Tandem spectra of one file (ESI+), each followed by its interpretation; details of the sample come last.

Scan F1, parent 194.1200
    (194.1178 100%) precursor
    (148.1122 77%) C10H14N+ (CH2O2 lost)
    (135.0442 28%) C8H7O2+ (C3H9N lost)
    (131.0492 5%) C9H7O+ (C2H9NO lost)
    (107.0494 5%) C7H7O+ (C4H9NO lost)
    (103.0544 3%) C8H7+ (C3H9NO2 lost)
    (102.0551 3%) C4H8NO2+ (C7H8 lost)
Result: Likely formula C11H15NO2 ([M+H]+, ion C11H16NO2+). (p = 0.86). Eluted at 2.1 min.

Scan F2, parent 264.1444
    (240.9106 61%)
    (214.1072 40%) C10H16NO4+ (CH6O2 lost)
    (182.0818 25%) C9H12NO3+ (C2H10O3 lost)
    (155.0706 63%) C8H11O3+
    (152.0704 40%) C8H10NO2+
    (140.0705 88%) C7H10NO2+
    (126.0549 42%) C6H8NO2+
    (120.0811 26%) C8H10N+
    (112.0762 22%) C6H10NO+
    (85.0286 100%) C4H5O2+
Result: Best ion formula, uncertain: C11H22NO6+. (p = 0.56). Eluted at 2.1 min.
Possible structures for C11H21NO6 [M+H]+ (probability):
- N-[6-(hydroxymethyl)-2,4,5-trimethoxyoxan-3-yl]acetamide, COC1OC(CO)C(OC)C(OC)C1NC(C)=O 0.14
- CCOC1OC(CO)C(O)C(O)CC1NC(C)=O 0.04
- other 0.82

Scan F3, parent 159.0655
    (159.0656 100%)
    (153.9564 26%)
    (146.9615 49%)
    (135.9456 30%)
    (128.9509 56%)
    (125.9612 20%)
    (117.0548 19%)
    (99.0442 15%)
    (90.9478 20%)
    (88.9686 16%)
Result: Best ion formula, uncertain: C7H11O4+. May be an in-source fragment. Much of the strong signal is not assigned to this ion. Eluted at 2.2 min.

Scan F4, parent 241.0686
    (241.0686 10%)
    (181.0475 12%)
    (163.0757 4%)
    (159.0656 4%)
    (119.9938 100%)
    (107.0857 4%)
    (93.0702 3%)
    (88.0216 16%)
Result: Best ion formula, uncertain: C9H14NaO6+. Much of the strong signal is not assigned to this ion. Eluted at 2.2 min.

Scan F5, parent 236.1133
    (218.1180 6%)
    (200.1070 5%)
    (159.0654 100%) C7H11O4+ (C2H7NO2 lost)
    (117.0547 4%)
Result: Likely triacetin, CC(=O)OCC(COC(C)=O)OC(C)=O (C9H14O6, [M+NH4]+). (p = 0.81). Eluted at 2.4 min.
Possible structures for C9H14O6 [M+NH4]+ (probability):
- triacetin, CC(=O)OCC(COC(C)=O)OC(C)=O 0.81
- 1,1-diacetyloxypropan-2-yl acetate, CC(=O)OC(C)C(OC(C)=O)OC(C)=O 0.04
- other 0.15

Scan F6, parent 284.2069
    (239.1493 100%) C10H23O6+ (C2H7N lost)
    (195.1231 5%) C8H19O5+ (C4H11NO lost)
    (177.1124 10%)
    (151.0968 5%) C6H15O4+
    (133.0861 60%) C6H13O3+
    (89.0599 69%) C4H9O2+
Result: [M+NH4]+ of C12H26O6; best candidate, uncertain: 3,6,9,12,15-Pentaoxaheptadecan-1-ol, CCOCCOCCOCCOCCOCCO. Class: Organooxygen compounds. (p = 0.55). Eluted at 2.4 min.
Possible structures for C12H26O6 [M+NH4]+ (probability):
- 3,6,9,12,15-Pentaoxaheptadecan-1-ol, CCOCCOCCOCCOCCOCCO 0.55
- other 0.45

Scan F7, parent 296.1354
    (296.1357 26%) precursor
    (164.0933 100%) C7H10N5+
Result: Tentatively n6-ethyladenosine, CCNc1ncnc2c1ncn2C1OC(CO)C(O)C1O or a related isomer (C12H17N5O4, [M+H]+). This scan alone may not settle the call. (p = 0.61). Eluted at 2.5 min.
Possible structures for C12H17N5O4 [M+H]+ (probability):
- N6,N6-Dimethyladenosine, CN(C)c1ncnc2c1ncn2C1OC(CO)C(O)C1O 0.10
- n6-ethyladenosine, CCNc1ncnc2c1ncn2C1OC(CO)C(O)C1O 0.06
- other 0.84

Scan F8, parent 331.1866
    (331.1870 100%) precursor
    (316.1635 8%) C14H24N2O6+•
    (285.1443 2%) C13H21N2O5+ (C2H6O lost)
    (284.1367 17%) C13H20N2O5+•
    (257.1134 8%) C11H17N2O5+ (C4H10O lost)
    (253.1181 6%) C12H17N2O4+ (C3H10O2 lost)
    (252.1105 20%) C12H16N2O4+•
    (225.1236 11%) C11H17N2O3+
    (224.1148 5%)
    (186.0999 8%)
Result: Likely formula C15H26N2O6 ([M+H]+, ion C15H27N2O6+). Class: Carboxylic acids and derivatives. (p = 0.80). Eluted at 2.6 min.
Possible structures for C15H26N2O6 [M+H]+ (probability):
- CN=C1CC(O)(CO)CC(NC(C(=O)OC)C(C)OC)=C1OC (in silico) 0.11
- other 0.89

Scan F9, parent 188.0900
    (188.0920 12%) precursor
    (170.0814 23%) C8H12NO3+ (H2O lost)
    (146.0813 49%) C6H12NO3+ (C2H2O lost)
    (146.0604 34%)
    (142.0865 100%) C7H12NO2+ (CH2O2 lost)
    (142.0501 20%) C6H8NO3+ (C2H6O lost)
    (128.0708 14%) C6H10NO2+ (C2H4O2 lost)
    (114.0552 13%) C5H8NO2+ (C3H6O2 lost)
    (100.0394 21%) C4H6NO2+ (C4H8O2 lost)
    (96.0445 17%) C5H6NO+ (C3H8O3 lost)
Result: Likely formula C8H13NO4 ([M+H]+, ion C8H14NO4+). (p = 0.90). Eluted at 2.6 min.

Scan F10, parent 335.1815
    (290.1234 23%) C12H20NO7+ (C2H7N lost)
    (186.0763 31%) C8H12NO4+
    (168.0657 30%) C8H10NO3+
    (144.0657 18%) C6H10NO3+
    (138.0551 100%) C7H8NO2+
    (126.0551 17%) C6H8NO2+
    (98.0601 4%) C5H8NO+
    (96.0444 4%)
Result: Best ion formula, uncertain: C14H27N2O7+. Class: Organooxygen compounds. (p = 0.77). Eluted at 2.6 min.

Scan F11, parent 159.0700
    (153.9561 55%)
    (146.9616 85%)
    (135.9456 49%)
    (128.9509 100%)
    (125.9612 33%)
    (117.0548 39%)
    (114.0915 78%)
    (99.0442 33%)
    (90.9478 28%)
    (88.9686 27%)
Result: Likely inorganic or metal-containing ion. This scan alone may not settle the call. (p = 0.78). Eluted at 2.6 min.

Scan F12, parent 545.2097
    (273.1081 32%) C11H17N2O6+
    (255.0976 39%) C11H15N2O5+
    (227.1035 34%) C10H15N2O4+
    (210.0768 27%) C10H12NO4+
    (182.0813 70%) C9H12NO3+
    (168.0658 43%) C8H10NO3+
    (150.0553 47%) C8H8NO2+
    (144.0657 100%) C6H10NO3+
    (130.0500 28%) C5H8NO3+
    (84.0446 50%) C4H6NO+
Result: Best ion formula, uncertain: C22H33N4O12+. (p = 0.89). Eluted at 2.6 min.

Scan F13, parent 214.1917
    (214.1920 9%) precursor
    (171.1857 41%) C10H23N2+ (HNCO lost)
    (158.0270 9%)
    (154.1592 100%) C10H20N+ (CH4N2O lost)
    (141.0006 17%)
Result: Best ion formula, uncertain: C11H24N3O+. (p = 0.64). Eluted at 2.6 min.

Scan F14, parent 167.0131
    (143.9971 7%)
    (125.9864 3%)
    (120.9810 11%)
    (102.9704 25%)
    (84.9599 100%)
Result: Likely inorganic or metal-containing ion. (p = 0.80). Eluted at 2.7 min.

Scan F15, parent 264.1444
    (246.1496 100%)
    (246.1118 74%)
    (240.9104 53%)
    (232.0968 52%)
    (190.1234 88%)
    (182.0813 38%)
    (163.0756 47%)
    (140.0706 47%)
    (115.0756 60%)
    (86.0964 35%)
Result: Best ion formula, uncertain: C11H22NO6+. Another ion of the same compound would help confirm this. Eluted at 2.8 min.

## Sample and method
Source given for the study: environmental samples
Instrument: Q Exactive
Material: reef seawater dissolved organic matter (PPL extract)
Extract: solid-phase extraction (PPL)
Setting: coral reef, Moorea
Data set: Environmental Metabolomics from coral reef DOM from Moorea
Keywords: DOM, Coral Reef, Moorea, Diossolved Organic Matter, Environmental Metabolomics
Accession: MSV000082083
